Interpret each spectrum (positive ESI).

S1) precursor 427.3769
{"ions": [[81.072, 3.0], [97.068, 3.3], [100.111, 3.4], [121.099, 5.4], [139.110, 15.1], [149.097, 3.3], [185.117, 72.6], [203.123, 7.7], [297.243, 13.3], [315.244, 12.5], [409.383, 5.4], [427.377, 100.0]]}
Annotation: Likely formula C26H50O4 ([M+H]+, ion C26H51O4+). Class: Fatty Acyls. This scan alone may not settle the call. tR 5.6 min.
Peak formulas, by exact mass: 149.097: C10H13O+; 185.117: C10H17O3+; 297.243: C18H33O3+; 427.377: C26H51O4+ (precursor)
Candidates for C26H50O4 [M+H]+, with the chance of each: Dioctyl sebacate, CCCCCCCCOC(=O)CCCCCCCCC(=O)OCCCCCCCC 30%; bis (2ethylhexyl) sebacate, CCCCC(CC)COC(=O)CCCCCCCCC(=O)OCC(CC)CCCC 7%; 10-O-(2-ethylhexyl) 1-O-octyl decanedioate, CCCCCCCCOC(=O)CCCCCCCCC(=O)OCC(CC)CCCC 5%; bis(6-methylheptyl) decanedioate, CC(C)CCCCCOC(=O)CCCCCCCCC(=O)OCCCCCC(C)C 3%; something else 55%

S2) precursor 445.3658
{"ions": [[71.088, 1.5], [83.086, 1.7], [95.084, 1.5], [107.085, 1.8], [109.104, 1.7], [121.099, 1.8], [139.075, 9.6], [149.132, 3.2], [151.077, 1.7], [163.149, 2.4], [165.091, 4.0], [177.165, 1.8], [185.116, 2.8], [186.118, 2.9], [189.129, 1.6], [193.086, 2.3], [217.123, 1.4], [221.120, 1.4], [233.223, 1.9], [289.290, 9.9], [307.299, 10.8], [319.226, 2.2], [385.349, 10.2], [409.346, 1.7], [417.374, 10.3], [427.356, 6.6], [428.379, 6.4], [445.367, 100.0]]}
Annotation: Best ion formula, uncertain: C29H49O3+. This scan alone may not settle the call. tR 5.9 min.
Peak formulas, by exact mass: 83.086: C6H11+; 107.085: C8H11+; 139.075: C8H11O2+; 149.132: C11H17+; 163.149: C12H19+; 165.091: C10H13O2+; 177.165: C13H21+; 193.086: C11H13O3+; 217.123: C14H17O2+; 289.290: C21H37+; 307.299: C21H39O+; 319.226: C20H31O3+; 385.349: C27H45O+ (loss of C2H4O2); 409.346: C29H45O+ (loss of 2 H2O); 417.374: C28H49O2+ (loss of CO); 427.356: C29H47O2+ (loss of H2O); 445.367: C29H49O3+ (precursor)

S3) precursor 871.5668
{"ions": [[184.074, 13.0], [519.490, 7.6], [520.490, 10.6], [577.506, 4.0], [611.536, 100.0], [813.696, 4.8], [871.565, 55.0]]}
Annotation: Likely formula C47H83O12P ([M+H]+, ion C47H84O12P+). Class: Glycerophospholipids. tR 5.6 min.
Peak formulas, by exact mass: 184.074: C9H12O4+•; 519.490: C31H68O3P+; 577.506: C33H69O7+; 871.565: C47H84O12P+ (precursor)

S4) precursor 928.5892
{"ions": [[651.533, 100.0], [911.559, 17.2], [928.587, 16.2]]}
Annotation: A weak lead: PI 40:6, C49H83O13P, [M+NH4]+. tR 5.6 min.

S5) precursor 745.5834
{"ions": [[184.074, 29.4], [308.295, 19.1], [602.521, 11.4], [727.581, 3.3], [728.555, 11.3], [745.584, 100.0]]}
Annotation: A weak lead: SM 36:2;O3, C41H82N2O7P, [M]+. tR 5.7 min.
Peak formulas, by exact mass: 184.074: C5H15NO4P+; 308.295: C20H38NO+; 727.581: C41H80N2O6P+ (loss of H2O); 745.584: C41H82N2O7P+ (precursor)

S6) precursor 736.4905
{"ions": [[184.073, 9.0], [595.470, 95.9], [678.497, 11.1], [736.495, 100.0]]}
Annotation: Ion formula C41H71NO8P+; adduct and structure open. tR 5.6 min.

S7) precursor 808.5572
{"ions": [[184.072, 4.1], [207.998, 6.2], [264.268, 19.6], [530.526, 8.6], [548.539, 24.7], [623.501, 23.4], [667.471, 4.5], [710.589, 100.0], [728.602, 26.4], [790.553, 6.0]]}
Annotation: Ion formula C42H82NO11S+; adduct and structure open. tR 5.5 min.

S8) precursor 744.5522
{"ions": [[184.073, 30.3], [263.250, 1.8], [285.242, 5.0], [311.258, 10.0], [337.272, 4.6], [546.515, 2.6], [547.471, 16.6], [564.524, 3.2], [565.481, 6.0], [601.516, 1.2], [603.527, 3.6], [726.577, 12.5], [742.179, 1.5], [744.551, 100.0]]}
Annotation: Best ion formula, uncertain: C41H79NO8P+. This scan alone may not settle the call. tR 6.0 min.
Peak formulas, by exact mass: 184.073: C5H15NO4P+; 285.242: C17H33O3+; 311.258: C19H35O3+; 547.471: C35H63O4+; 565.481: C35H65O5+; 744.551: C41H79NO8P+ (precursor)

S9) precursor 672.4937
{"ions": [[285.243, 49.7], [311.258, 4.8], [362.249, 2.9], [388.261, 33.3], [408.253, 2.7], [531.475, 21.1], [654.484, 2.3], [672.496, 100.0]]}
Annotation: A weak lead: PE O-32:3, C37H70NO7P, [M+H]+. tR 6.1 min.
Peak formulas, by exact mass: 285.243: C17H33O3+; 311.258: C19H35O3+; 362.249: C25H32NO+; 388.261: C20H39NO4P+; 408.253: C19H39NO6P+; 531.475: C35H63O3+; 654.484: C37H69NO6P+ (loss of H2O); 672.496: C37H71NO7P+ (precursor)

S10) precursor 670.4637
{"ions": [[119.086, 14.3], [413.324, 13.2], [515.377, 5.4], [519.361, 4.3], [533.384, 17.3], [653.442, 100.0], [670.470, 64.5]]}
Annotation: Likely formula C40H60O7 ([M+NH4]+, ion C40H64NO7+). tR 5.4 min.
Peak formulas, by exact mass: 119.086: C9H11+; 413.324: C24H45O5+; 515.377: C32H51O5+; 533.384: C32H53O6+; 653.442: C40H61O7+ (loss of NH3); 670.470: C40H64NO7+ (precursor)
Candidates for C40H60O7 [M+NH4]+, with the chance of each: CCCCCCCCCCCCCCCCCC(=O)OCC(O)C1OC(c2ccc(C)cc2)OC2COC(c3ccc(C)cc3)OC21 30%; CCCCCCCCCCCCCCCCCC(=O)OCC(O)C1OC(c2ccc(C)c(C)c2)OC2COC(c3ccccc3)OC21 (in silico) 3%; CCCCCCCCCCCCCCCC(=O)OCC(O)C1OC(c2ccc(CC)cc2)OC2COC(c3ccc(CC)cc3)OC21 (in silico) 3%; something else 64%

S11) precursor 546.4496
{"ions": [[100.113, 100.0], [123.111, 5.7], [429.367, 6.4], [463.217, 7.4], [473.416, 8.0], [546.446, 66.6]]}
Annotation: Small ions: 100.113 C6H14N+. Tentative formulas, best first: C34H60NO4+ 0.53. tR 5.4 min.

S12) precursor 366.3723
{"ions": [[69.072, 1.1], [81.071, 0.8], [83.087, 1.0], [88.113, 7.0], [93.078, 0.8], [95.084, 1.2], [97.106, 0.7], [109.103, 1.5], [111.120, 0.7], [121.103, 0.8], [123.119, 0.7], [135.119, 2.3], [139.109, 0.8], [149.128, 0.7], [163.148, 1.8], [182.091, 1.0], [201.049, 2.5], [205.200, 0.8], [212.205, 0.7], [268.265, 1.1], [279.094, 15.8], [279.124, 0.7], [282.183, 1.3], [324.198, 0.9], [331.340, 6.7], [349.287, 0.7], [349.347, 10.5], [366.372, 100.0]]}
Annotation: Losses from the precursor: NH3 to 349.347. Small ions: 163.148 C12H19+, 88.113 C5H14N+, 81.071 C6H9+. tR 5.4 min.

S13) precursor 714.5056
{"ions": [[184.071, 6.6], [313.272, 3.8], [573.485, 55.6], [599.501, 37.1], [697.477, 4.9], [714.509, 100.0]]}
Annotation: Best ion formula, uncertain: C39H73NO8P+. This scan alone may not settle the call. tR 5.7 min.

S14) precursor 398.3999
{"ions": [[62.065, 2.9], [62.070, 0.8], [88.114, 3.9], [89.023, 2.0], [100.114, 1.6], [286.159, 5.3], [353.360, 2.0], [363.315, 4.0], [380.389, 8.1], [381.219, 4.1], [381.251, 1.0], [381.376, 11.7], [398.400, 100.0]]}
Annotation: Best ion formula, uncertain: C25H52NO2+. This scan alone may not settle the call. tR 5.6 min.

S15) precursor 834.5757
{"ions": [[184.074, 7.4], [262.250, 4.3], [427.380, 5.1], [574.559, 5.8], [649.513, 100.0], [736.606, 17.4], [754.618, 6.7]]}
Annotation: Likely the lipid SHexCer 38:2;O2 (C44H83NO11S, [M+H]+). tR 5.7 min.
Peak formulas, by exact mass: 427.380: C26H51O4+; 574.559: C38H72NO2+; 754.618: C44H84NO8+ (loss of SO3)

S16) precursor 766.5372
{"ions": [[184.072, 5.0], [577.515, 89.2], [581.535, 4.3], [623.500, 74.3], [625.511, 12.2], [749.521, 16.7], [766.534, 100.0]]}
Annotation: Best ion formula, uncertain: C43H77NO8P+. tR 5.6 min.

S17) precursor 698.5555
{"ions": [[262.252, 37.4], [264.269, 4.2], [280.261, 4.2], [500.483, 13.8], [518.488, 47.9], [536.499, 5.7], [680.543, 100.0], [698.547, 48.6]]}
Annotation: Ion formula C40H76NO8+; adduct and structure open. tR 5.6 min.

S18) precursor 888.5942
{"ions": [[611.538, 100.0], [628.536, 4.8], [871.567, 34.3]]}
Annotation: Likely formula C47H83O12P ([M+NH4]+, ion C47H87NO12P+). Class: Glycerophospholipids. tR 5.6 min.
Peak formulas, by exact mass: 611.538: C41H71O3+; 871.567: C47H84O12P+ (loss of NH3)

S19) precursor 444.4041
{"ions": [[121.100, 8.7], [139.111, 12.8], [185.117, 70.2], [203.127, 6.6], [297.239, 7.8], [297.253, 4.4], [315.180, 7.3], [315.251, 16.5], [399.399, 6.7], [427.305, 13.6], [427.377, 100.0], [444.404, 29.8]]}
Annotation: Likely formula C26H50O4 ([M+NH4]+, ion C26H54NO4+). Class: Fatty Acyls. This scan alone may not settle the call. tR 5.5 min.
Peak formulas, by exact mass: 139.111: C9H15O+; 185.117: C10H17O3+; 203.127: C10H19O4+; 427.377: C26H51O4+ (loss of NH3); 444.404: C26H54NO4+ (precursor)
Candidates for C26H50O4 [M+NH4]+, with the chance of each: Dioctyl sebacate, CCCCCCCCOC(=O)CCCCCCCCC(=O)OCCCCCCCC 29%; bis(6-methylheptyl) decanedioate, CC(C)CCCCCOC(=O)CCCCCCCCC(=O)OCCCCCC(C)C 6%; something else 65%

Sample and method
Species: Mus musculus
Study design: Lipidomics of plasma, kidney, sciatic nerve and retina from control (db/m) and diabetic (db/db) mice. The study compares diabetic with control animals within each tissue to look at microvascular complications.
Health: diabetic
Genotype: db/db
Material: sciatic nerve
Enos background: +/+
Study: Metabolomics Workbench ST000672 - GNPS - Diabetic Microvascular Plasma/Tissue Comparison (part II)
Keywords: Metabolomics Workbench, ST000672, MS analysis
